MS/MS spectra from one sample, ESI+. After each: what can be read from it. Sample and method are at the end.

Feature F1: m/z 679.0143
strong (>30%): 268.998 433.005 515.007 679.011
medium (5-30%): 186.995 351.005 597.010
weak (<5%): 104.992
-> Likely salt cluster ion: C16H24O16Na9+. Estimated probability 0.87. Elutes at 0.4 min.

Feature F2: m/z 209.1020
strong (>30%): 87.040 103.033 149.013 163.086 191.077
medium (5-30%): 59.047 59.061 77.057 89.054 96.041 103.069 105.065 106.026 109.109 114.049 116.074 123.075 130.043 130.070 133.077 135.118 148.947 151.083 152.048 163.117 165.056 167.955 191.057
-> By mass alone: 135.118 C10H15+, 105.065 C3H9N2O2+, 59.061 C2H7N2+. No formula scored well. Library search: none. Elutes at 0.4 min.

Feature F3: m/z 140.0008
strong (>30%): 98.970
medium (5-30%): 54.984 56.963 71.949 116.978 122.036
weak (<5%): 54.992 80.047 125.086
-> Reads as inorganic or metal-containing ion. Estimated probability 0.80. Elutes at 0.1 min.

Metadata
Source: Homo sapiens
Study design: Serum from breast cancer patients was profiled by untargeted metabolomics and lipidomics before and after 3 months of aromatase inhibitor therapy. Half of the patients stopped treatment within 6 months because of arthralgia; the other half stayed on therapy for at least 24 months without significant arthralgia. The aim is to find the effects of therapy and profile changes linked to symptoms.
Method: positive mode
Material: lipid standards
Run type: standard
Project: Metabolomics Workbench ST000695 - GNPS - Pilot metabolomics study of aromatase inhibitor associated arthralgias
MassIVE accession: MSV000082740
